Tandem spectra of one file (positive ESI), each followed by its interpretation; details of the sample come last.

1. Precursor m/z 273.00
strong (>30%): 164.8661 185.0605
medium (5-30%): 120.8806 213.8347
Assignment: Likely inorganic or metal-containing ion. A better scan would help confirm this. Observed at 0.5 min.

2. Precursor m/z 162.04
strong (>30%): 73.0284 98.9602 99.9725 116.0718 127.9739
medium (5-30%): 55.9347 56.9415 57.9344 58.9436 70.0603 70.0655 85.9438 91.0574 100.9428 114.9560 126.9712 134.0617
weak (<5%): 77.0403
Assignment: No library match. No confident formula. By mass alone: 73.0284 C3H5O2+. Observed at 0.5 min.

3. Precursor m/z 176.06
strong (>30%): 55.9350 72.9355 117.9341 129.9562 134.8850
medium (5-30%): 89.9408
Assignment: Likely inorganic or metal-containing ion. A better scan would help confirm this. Observed at 0.5 min.

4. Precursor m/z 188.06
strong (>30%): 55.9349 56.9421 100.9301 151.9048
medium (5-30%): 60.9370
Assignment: Likely inorganic or metal-containing ion. A better scan would help confirm this. Observed at 0.5 min.

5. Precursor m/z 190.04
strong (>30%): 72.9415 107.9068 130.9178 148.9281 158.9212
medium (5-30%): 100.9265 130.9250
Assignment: Likely inorganic or metal-containing ion. Observed at 0.5 min.

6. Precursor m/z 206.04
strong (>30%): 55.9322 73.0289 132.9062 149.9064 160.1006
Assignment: Likely inorganic or metal-containing ion. A better scan would help confirm this. Observed at 0.5 min.

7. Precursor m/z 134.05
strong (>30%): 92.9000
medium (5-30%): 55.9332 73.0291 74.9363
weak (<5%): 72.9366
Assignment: Likely inorganic or metal-containing ion. Observed at 0.5 min.

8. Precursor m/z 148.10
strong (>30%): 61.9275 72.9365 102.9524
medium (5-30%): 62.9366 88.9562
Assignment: Likely inorganic or metal-containing ion. A better scan would help confirm this. Observed at 0.5 min.

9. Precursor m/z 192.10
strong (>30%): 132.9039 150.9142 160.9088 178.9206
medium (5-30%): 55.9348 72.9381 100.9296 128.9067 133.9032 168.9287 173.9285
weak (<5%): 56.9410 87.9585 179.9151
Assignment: Likely inorganic or metal-containing ion. The spectrum may be mixed. Observed at 0.5 min.

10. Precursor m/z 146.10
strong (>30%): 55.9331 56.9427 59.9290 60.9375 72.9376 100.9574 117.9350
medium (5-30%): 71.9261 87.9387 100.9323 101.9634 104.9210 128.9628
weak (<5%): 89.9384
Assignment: Likely inorganic or metal-containing ion. Observed at 0.5 min.

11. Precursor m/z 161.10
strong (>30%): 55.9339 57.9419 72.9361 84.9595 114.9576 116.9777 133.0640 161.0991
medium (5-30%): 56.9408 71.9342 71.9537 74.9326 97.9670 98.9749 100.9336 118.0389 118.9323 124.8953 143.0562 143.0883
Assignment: Likely inorganic or metal-containing ion. A better scan would help confirm this. Observed at 0.5 min.

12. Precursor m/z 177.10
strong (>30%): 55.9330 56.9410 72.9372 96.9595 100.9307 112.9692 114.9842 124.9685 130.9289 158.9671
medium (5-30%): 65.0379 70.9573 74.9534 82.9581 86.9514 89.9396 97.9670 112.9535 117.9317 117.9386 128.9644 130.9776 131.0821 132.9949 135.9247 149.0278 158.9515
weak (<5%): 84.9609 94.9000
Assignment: Likely inorganic or metal-containing ion. Observed at 0.5 min.

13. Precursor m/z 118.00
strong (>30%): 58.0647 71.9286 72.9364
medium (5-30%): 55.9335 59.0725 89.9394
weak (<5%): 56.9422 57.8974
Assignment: Likely inorganic or metal-containing ion. Observed at 0.5 min.

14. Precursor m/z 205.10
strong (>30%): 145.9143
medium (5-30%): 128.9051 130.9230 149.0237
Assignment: Likely inorganic or metal-containing ion. A better scan would help confirm this. Observed at 0.5 min.

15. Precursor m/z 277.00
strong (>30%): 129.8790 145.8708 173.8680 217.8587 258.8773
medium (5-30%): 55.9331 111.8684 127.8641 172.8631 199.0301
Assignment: Likely inorganic or metal-containing ion. Observed at 0.5 min.

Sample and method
Organism or sample type: Mus musculus
Instrument: ABI Sciex 5600 TripleTOF
Preparation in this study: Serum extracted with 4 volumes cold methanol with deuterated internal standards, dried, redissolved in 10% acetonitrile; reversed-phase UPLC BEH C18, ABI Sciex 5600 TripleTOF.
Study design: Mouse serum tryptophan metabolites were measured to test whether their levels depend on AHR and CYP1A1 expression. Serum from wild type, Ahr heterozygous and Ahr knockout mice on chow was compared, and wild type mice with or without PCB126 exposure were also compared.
Run details: material: serum; treatment: none (chow diet); genotype: Ahr heterozygous (Ahr+/-); chromatography: Reversed phase; ACQUITY UPLC BEH C18 (100 x 2.1mm,1.7um)
Dataset: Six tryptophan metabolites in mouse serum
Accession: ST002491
